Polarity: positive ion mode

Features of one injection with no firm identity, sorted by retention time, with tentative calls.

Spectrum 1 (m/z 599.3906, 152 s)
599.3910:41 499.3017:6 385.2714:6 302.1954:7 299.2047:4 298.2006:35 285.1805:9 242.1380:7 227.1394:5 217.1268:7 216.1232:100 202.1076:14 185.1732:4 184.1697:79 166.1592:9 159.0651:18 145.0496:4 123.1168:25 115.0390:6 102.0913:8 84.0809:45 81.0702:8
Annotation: Tentative composition C31H55N2O9+.
Annotated peaks: 81.0702: C6H9+; 84.0809: C5H10N+; 102.0913: C5H12NO+; 115.0390: C5H7O3+; 123.1168: C9H15+; 145.0496: C6H9O4+; 159.0651: C7H11O4+; 166.1592: C11H20N+; 184.1697: C11H22NO+; 202.1076: C9H16NO4+; 216.1232: C10H18NO4+; 227.1394: C11H19N2O3+; 242.1380: C12H20NO4+; 285.1805: C14H25N2O4+; 298.2006: C16H28NO4+; 302.1954: C15H28NO5+; 385.2714: C20H37N2O5+; 499.3017: C25H43N2O8+; 599.3910: C31H55N2O9+ (precursor)

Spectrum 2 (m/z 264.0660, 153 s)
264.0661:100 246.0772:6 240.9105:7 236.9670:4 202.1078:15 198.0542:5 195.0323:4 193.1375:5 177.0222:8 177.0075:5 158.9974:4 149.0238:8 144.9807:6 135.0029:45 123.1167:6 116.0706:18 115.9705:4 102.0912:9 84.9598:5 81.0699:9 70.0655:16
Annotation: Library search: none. No confident formula. By mass alone: 116.0706 C5H10NO2+, 102.0912 C5H12NO+, 81.0699 C6H9+, 70.0655 C4H8N+.

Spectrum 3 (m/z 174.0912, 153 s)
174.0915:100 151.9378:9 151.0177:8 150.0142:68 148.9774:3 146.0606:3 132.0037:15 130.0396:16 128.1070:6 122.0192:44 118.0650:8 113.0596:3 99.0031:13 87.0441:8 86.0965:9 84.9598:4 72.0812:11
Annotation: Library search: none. No confident formula. By mass alone: 130.0396 C7H4N3+, 118.0650 C8H8N+, 72.0812 C4H10N+.

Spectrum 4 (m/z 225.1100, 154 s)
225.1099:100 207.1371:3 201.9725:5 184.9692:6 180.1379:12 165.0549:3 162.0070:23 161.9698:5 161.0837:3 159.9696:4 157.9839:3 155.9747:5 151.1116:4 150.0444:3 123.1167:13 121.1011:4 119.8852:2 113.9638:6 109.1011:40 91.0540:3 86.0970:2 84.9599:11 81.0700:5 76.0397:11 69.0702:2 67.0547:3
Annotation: The ion is C10H18NaO4+. Another ion of the same compound would help confirm this.

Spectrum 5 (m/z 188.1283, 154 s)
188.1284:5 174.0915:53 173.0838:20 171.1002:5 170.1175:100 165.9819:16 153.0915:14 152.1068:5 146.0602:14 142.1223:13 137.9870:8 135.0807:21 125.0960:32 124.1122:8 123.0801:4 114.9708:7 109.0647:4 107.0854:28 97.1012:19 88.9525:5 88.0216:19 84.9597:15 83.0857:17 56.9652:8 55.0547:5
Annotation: Tentatively 9-amino-9-oxononanoic acid, NC(=O)CCCCCCCC(=O)O (C9H17NO3, [M+H]+). Likely class: Fatty Acyls.
Structure candidates for C9H17NO3 [M+H]+, most likely first: 9-amino-9-oxononanoic acid, NC(=O)CCCCCCCC(=O)O: 56%; none of these: 44%
Annotated peaks: 55.0547: C4H7+; 83.0857: C6H11+; 97.1012: C7H13+ (loss of C2H5NO3); 107.0854: C8H11+ (loss of CH7NO3); 109.0647: C7H9O+ (loss of C2H9NO2); 123.0801: C8H11O+ (loss of CH7NO2); 124.1122: C8H14N+ (loss of CH2O2 + H2O); 125.0960: C8H13O+ (loss of CH5NO2); 135.0807: C9H11O+ (loss of 2 H2O + NH3); 142.1223: C8H16NO+ (loss of CH2O2); 152.1068: C9H14NO+ (loss of 2 H2O); 153.0915: C9H13O2+ (loss of H2O + NH3); 170.1175: C9H16NO2+ (loss of H2O); 188.1284: C9H18NO3+ (precursor)

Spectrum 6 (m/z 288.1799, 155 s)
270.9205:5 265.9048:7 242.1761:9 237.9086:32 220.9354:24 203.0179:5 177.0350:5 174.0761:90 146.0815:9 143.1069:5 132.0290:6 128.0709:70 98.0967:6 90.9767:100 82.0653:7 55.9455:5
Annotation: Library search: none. No confident formula. By mass alone: 146.0815 C6H12NO3+, 143.1069 C8H15O2+, 128.0709 C6H10NO2+, 98.0967 C6H12N+, 82.0653 C5H8N+.

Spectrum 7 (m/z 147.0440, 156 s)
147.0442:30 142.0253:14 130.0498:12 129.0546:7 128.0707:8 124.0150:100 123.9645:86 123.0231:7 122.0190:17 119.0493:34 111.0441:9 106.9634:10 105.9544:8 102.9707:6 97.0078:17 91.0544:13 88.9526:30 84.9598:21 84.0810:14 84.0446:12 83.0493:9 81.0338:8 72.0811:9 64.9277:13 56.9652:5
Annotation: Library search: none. No confident formula. Precursor loses CO to 119.0493. By mass alone: 91.0544 C7H7+, 84.0810 C5H10N+, 84.0446 C4H6NO+, 83.0493 C5H7O+, 81.0338 C5H5O+, 72.0811 C4H10N+.

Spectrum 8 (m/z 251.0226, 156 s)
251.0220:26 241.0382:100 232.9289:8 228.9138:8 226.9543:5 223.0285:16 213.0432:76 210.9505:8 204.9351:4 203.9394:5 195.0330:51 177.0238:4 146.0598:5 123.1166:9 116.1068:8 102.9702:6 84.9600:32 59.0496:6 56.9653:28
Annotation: Likely calcium adduct ion: CaC10H11O5+.

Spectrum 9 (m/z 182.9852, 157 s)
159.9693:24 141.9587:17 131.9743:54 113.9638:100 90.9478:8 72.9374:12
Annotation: Reads as inorganic or metal-containing ion.

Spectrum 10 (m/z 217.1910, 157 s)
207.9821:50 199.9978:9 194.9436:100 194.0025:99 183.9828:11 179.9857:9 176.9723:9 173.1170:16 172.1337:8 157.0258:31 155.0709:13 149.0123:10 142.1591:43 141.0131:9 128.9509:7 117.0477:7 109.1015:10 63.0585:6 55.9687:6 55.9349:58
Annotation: Tentative composition C11H25N2O2+. Another ion of the same compound would help confirm this. Much of the strong signal is not assigned to this ion.

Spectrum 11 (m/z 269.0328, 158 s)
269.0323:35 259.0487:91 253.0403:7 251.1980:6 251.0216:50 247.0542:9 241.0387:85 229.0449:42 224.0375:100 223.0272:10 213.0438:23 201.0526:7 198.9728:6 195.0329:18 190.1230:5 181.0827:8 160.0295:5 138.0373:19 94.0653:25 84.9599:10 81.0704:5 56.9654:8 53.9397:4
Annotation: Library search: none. No confident formula. Precursor loses H2O to 251.0216, CO to 241.0387, C2H2O3 to 195.0329. By mass alone: 94.0653 C6H8N+, 81.0704 C6H9+.

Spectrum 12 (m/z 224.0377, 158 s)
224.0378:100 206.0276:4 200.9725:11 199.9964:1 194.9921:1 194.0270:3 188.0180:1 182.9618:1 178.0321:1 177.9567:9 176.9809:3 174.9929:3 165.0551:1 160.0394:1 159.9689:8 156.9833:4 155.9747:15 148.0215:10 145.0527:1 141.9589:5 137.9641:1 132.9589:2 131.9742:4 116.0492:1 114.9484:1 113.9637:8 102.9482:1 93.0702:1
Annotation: Reads as inorganic or metal-containing ion.

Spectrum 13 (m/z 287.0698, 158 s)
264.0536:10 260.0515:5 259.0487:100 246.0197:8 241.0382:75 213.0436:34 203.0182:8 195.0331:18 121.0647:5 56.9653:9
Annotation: Reads as metal adduct ion.

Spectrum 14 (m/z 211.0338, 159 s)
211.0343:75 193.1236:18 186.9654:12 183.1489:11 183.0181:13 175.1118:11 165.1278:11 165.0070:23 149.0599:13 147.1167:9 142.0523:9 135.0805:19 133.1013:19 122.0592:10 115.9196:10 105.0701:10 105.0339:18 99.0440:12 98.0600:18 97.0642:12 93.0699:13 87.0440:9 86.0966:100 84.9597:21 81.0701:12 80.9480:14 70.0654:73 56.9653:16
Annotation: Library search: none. No confident formula. By mass alone: 87.0440 C4H7O2+.

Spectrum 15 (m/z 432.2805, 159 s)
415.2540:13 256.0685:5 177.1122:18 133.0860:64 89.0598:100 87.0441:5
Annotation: Likely Nonaethylene glycol, OCCOCCOCCOCCOCCOCCOCCOCCOCCO (C18H38O10, [M+NH4]+).
Structure candidates for C18H38O10 [M+NH4]+, most likely first: Nonaethylene glycol, OCCOCCOCCOCCOCCOCCOCCOCCOCCO: 71%; none of these: 29%
Annotated peaks: 87.0441: C4H7O2+; 89.0598: C4H9O2+; 133.0860: C6H13O3+; 177.1122: C8H17O4+; 415.2540: C18H39O10+ (loss of NH3)

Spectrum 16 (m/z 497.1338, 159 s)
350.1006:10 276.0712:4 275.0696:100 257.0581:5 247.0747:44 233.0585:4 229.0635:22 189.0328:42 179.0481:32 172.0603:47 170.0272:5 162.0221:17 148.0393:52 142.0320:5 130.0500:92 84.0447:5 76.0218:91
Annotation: Likely formula C20H24N4O9S ([M+H]+, ion C20H25N4O9S+). Likely class: Carboxylic acids and derivatives.
Annotated peaks: 76.0218: C2H6NS+; 84.0447: C4H6NO+; 130.0500: C5H8NO3+; 142.0320: C6H8NOS+; 148.0393: C8H6NO2+; 162.0221: C5H8NO3S+; 170.0272: C7H8NO2S+; 172.0603: C7H10NO4+; 179.0481: C5H11N2O3S+; 233.0585: C8H13N2O4S+; 350.1006: C12H20N3O7S+

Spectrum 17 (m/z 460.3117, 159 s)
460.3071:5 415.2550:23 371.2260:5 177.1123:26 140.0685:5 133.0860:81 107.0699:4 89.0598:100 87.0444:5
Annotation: Tentatively PEG-10EO, CCOCCOCCOCCOCCOCCOCCOCCOCCOCCO (C20H42O10, [M+NH4]+). Likely class: Organooxygen compounds.
Structure candidates for C20H42O10 [M+NH4]+, most likely first: PEG-10EO, CCOCCOCCOCCOCCOCCOCCOCCOCCOCCO: 53%; none of these: 47%
Annotated peaks: 87.0444: C4H7O2+; 89.0598: C4H9O2+; 107.0699: C4H11O3+; 133.0860: C6H13O3+; 177.1123: C8H17O4+; 371.2260: C16H35O9+ (loss of C4H11NO); 415.2550: C18H39O10+ (loss of C2H7N); 460.3071: C20H46NO10+ (precursor)

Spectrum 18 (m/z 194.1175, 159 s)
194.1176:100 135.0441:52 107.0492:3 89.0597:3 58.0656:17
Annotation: Tentatively (4-carboxyphenyl)methyl-trimethylazanium, C[N+](C)(C)Cc1ccc(C(=O)O)cc1 (C11H16NO2, [M]+).
Structure candidates for C11H16NO2 [M]+, most likely first: (4-carboxyphenyl)methyl-trimethylazanium, C[N+](C)(C)Cc1ccc(C(=O)O)cc1: 58%; (3-carboxyphenyl)methyl-trimethylazanium, C[N+](C)(C)Cc1cccc(C(=O)O)c1: 6%; none of these: 36%
Annotated peaks: 58.0656: C3H8N+; 107.0492: C7H7O+ (loss of C4H9NO); 135.0441: C8H7O2+ (loss of C3H9N); 194.1176: C11H16NO2+ (precursor)

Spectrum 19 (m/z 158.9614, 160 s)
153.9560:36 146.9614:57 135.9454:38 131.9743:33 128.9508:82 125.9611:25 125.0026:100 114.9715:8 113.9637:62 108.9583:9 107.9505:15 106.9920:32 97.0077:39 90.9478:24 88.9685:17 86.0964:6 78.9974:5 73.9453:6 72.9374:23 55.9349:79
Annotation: Reads as inorganic or metal-containing ion.
